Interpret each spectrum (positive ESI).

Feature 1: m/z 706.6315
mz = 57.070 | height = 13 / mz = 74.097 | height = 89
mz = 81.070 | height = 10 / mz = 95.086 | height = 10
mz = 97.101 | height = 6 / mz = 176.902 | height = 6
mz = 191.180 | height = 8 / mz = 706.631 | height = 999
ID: Likely the lipid Cer 42:0;O4 (C42H85NO5, [M+Na]+). This ion alone may not settle the call. RT = 13.3 min.
Assigned peaks: 57.070 = C4H9+ | 74.097 = C4H12N+ | 81.070 = C6H9+ | 95.086 = C7H11+ | 97.101 = C7H13+ | 191.180 = C14H23+ | 706.631 = C42H85NNaO5+ (precursor)

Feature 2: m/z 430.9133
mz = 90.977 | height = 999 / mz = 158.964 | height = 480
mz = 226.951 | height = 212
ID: Probably not a sample metabolite as such: salt cluster ion, C6H6O12Na7+. RT = 13.5 min

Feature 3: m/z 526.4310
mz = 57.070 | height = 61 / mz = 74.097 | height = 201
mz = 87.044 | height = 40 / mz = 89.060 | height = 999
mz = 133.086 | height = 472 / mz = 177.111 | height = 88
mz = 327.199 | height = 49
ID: Best ion formula, uncertain: C27H60NO8+. Class: Organooxygen compounds. RT = 13.3 min.
Assigned peaks: 57.070 = C4H9+ | 87.044 = C4H7O2+

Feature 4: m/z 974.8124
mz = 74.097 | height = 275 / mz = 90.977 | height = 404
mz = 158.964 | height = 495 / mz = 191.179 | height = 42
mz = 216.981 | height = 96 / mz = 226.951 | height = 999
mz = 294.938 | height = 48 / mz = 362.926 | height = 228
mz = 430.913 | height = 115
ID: Probably not a sample metabolite as such: salt cluster ion, C14H10O24F6Na13+. This scan alone may not settle the call. RT = 13.4 min

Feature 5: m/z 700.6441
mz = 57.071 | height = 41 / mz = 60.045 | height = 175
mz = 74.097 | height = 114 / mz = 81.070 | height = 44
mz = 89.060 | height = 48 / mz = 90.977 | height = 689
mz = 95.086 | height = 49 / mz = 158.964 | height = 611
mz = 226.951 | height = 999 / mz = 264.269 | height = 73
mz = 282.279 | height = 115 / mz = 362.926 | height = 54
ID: The ion is C42H86NO6+. This scan alone may not settle the call. Much of the strong signal is not assigned to this ion. RT = 13.4 min

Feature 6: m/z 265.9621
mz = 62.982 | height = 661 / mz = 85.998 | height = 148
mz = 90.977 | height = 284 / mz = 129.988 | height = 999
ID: Likely inorganic or metal-containing ion. RT = 13.4 min

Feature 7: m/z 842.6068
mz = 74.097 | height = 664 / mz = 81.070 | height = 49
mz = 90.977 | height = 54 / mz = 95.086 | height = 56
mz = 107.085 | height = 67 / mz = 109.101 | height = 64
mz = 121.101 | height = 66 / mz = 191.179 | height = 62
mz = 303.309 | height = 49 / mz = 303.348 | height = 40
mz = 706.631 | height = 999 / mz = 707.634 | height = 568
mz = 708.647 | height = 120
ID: Small ions: 109.101 C8H13+, 107.085 C8H11+, 95.086 C7H11+, 74.097 C4H12N+. RT = 13.3 min

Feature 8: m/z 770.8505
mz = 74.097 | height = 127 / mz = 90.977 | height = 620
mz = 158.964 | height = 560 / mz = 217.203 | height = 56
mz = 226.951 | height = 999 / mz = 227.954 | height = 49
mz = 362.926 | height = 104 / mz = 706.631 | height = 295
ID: Probably not a sample metabolite as such: salt cluster ion, C11H11O22Na12+. This scan alone may not settle the call. RT = 13.4 min

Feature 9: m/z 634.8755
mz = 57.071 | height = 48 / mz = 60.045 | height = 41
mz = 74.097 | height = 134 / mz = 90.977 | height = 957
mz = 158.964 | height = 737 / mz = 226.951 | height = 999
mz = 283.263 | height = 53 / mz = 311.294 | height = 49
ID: Likely inorganic or metal-containing ion. RT = 13.3 min

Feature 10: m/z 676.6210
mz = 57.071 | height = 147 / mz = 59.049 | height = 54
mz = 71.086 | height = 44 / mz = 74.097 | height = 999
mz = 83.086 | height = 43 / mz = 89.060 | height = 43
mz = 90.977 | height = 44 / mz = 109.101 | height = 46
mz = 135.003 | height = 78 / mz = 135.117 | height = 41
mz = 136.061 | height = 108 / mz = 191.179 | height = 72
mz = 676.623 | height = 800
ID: Tentatively the lipid Cer 41:0;O3 (C41H83NO4, [M+Na]+). This ion alone may not settle the call. RT = 13.4 min.
Assigned peaks: 57.071 = C4H9+ | 59.049 = C3H7O+ | 71.086 = C5H11+ | 74.097 = C4H12N+ | 83.086 = C6H11+ | 109.101 = C8H13+ | 136.061 = C4H10NO4+ | 676.623 = C41H83NNaO4+ (precursor)

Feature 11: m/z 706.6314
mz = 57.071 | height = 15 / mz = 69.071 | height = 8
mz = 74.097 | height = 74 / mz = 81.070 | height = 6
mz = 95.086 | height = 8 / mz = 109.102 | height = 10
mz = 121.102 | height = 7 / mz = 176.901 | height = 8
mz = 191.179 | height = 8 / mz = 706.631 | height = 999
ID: Likely the lipid Cer 42:0;O4 (C42H85NO5, [M+Na]+). This ion alone may not settle the call. RT = 13.4 min.
Assigned peaks: 57.071 = C4H9+ | 69.071 = C5H9+ | 74.097 = C4H12N+ | 81.070 = C6H9+ | 95.086 = C7H11+ | 109.102 = C8H13+ | 191.179 = C14H23+ | 706.631 = C42H85NNaO5+ (precursor)

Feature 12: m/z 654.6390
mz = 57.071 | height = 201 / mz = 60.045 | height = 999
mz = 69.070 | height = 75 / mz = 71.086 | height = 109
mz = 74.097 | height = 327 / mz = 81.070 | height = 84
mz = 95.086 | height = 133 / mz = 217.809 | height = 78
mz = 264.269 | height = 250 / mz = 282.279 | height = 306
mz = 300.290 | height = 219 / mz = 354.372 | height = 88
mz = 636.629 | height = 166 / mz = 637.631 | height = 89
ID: Tentatively the lipid Cer 41:0;O3 (C41H83NO4, [M+H]+). RT = 13.4 min.
Assigned peaks: 57.071 = C4H9+ | 60.045 = C2H6NO+ | 69.070 = C5H9+ | 71.086 = C5H11+ | 74.097 = C4H12N+ | 81.070 = C6H9+ | 95.086 = C7H11+ | 264.269 = C18H34N+ | 282.279 = C18H36NO+ | 300.290 = C18H38NO2+ | 636.629 = C41H82NO3+ (loss of H2O)

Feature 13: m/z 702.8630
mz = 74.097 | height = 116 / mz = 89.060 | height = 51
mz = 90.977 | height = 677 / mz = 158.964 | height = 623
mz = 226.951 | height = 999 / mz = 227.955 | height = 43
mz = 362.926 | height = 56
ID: Small ions: 89.060 C4H9O2+, 74.097 C4H12N+. RT = 13.4 min

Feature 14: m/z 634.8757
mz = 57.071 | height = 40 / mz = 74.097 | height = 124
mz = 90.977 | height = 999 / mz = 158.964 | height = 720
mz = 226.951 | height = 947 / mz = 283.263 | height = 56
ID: Likely inorganic or metal-containing ion. This scan alone may not settle the call. RT = 13.4 min

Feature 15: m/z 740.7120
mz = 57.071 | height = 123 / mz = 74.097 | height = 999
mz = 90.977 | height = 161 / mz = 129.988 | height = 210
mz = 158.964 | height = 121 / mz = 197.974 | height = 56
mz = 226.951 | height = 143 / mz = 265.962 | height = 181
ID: Ranked ion formulas (unconfirmed): C46H94NO5+ (score 0.22, explains 32%). Small ions: 74.097 C4H12N+. RT = 13.4 min

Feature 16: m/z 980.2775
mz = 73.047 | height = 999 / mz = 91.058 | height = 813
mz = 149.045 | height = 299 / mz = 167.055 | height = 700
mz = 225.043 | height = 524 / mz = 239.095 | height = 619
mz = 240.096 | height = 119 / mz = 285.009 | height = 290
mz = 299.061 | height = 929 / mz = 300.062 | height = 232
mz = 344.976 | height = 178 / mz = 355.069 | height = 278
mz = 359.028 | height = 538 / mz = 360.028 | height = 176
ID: Likely siloxane background ion. RT = 13.4 min

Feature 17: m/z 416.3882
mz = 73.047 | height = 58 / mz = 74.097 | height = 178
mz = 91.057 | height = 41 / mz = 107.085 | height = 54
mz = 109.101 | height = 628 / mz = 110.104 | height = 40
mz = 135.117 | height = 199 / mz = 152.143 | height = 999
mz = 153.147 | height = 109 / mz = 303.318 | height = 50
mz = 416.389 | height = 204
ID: Best ion formula, uncertain: C28H50NO+. RT = 13.3 min.
Assigned peaks: 74.097 = C4H12N+ | 107.085 = C8H11+ | 109.101 = C8H13+ | 152.143 = C10H18N+ | 416.389 = C28H50NO+ (precursor)

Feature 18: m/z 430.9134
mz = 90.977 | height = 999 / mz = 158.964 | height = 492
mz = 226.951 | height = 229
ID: Probably not a sample metabolite as such: salt cluster ion, C6H6O12Na7+. RT = 13.4 min

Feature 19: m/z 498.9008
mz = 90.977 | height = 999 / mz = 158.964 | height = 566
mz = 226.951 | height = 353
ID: Probably not a sample metabolite as such: salt cluster ion, C7H3O10F6Na6+. RT = 13.4 min

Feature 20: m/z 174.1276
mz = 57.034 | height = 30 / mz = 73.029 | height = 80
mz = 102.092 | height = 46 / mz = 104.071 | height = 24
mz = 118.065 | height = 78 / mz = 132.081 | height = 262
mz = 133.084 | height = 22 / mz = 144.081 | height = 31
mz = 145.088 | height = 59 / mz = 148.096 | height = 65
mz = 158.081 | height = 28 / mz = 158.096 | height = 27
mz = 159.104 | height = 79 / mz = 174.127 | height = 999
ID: [M+H]+ of C12H15N, probably 2,2,4-Trimethyl-1,2-dihydroquinoline, CC1=CC(C)(C)Nc2ccccc21. Class: Quinolines and derivatives. RT = 13.4 min.
Assigned peaks: 118.065 = C8H8N+ (loss of C4H8) | 132.081 = C9H10N+ (loss of C3H6) | 144.081 = C10H10N+ (loss of C2H6) | 159.104 = C11H13N+• | 174.127 = C12H16N+ (precursor)
Possible structures for C12H15N [M+H]+ (probability): 2,2,4-Trimethyl-1,2-dihydroquinoline, CC1=CC(C)(C)Nc2ccccc21: 0.73 | none of these: 0.27

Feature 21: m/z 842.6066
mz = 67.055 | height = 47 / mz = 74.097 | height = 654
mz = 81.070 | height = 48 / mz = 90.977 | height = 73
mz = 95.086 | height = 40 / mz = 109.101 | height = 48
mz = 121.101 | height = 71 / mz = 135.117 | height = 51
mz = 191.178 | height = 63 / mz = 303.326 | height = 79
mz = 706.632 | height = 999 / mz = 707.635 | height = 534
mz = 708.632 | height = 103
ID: Unassigned. RT = 13.4 min

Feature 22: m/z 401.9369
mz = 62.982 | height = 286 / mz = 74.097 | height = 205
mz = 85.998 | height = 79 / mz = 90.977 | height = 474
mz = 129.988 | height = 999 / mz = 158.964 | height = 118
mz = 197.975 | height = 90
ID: Likely inorganic or metal-containing ion. RT = 13.4 min

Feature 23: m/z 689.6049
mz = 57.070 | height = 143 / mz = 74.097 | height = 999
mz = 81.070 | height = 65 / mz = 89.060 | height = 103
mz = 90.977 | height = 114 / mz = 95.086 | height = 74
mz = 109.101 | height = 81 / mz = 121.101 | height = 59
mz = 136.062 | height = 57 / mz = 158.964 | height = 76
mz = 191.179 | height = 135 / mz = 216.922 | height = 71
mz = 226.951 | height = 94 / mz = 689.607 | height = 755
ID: The ion is C42H82NaO5+. This ion alone may not settle the call. RT = 13.4 min

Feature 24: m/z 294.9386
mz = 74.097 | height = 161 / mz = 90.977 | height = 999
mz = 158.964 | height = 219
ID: Likely inorganic or metal-containing ion. RT = 13.4 min

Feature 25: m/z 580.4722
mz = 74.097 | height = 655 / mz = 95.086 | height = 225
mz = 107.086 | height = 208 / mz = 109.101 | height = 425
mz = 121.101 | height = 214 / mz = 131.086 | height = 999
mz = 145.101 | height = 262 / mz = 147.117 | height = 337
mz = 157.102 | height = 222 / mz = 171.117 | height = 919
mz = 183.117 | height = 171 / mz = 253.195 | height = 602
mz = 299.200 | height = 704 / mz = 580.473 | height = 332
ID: Best ion formula, uncertain: C38H62NO3+. RT = 13.4 min.
Assigned peaks: 74.097 = C4H12N+ | 95.086 = C7H11+ | 107.086 = C8H11+ | 109.101 = C8H13+ | 157.102 = C12H13+ | 171.117 = C13H15+ | 183.117 = C14H15+ | 253.195 = C19H25+ | 299.200 = C20H27O2+ | 580.473 = C38H62NO3+ (precursor)

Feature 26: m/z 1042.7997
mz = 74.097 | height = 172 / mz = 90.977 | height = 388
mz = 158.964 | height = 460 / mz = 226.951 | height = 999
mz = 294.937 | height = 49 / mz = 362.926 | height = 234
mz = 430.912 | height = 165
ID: Probably not a sample metabolite as such: salt cluster ion, C15H11O26F6Na14+. RT = 13.4 min

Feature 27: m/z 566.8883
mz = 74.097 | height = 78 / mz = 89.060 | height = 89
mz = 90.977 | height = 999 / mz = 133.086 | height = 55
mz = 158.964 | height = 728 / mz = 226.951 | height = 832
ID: Likely inorganic or metal-containing ion. RT = 13.4 min

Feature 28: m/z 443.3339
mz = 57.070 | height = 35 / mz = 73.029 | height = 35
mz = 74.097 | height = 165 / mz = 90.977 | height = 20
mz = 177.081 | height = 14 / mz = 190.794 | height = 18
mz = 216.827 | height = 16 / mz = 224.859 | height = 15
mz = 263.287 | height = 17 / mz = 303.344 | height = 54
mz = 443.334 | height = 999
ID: The ion is C23H48NaO6+. This ion alone may not settle the call. RT = 13.4 min

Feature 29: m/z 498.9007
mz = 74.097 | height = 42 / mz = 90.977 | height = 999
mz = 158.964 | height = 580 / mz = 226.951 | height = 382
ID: Probably not a sample metabolite as such: salt cluster ion, C7H3O10F6Na6+. RT = 13.3 min

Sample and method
Source given for the study: environmental samples
MS platform: Q Exactive HF
Preparation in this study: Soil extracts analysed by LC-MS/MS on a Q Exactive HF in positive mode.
Method: positive mode LC-MS/MS, Q Exactive HF
Material: forest soil
Setting: forest
Dataset: Tuebingen Forest Soil Meta-Metabolome
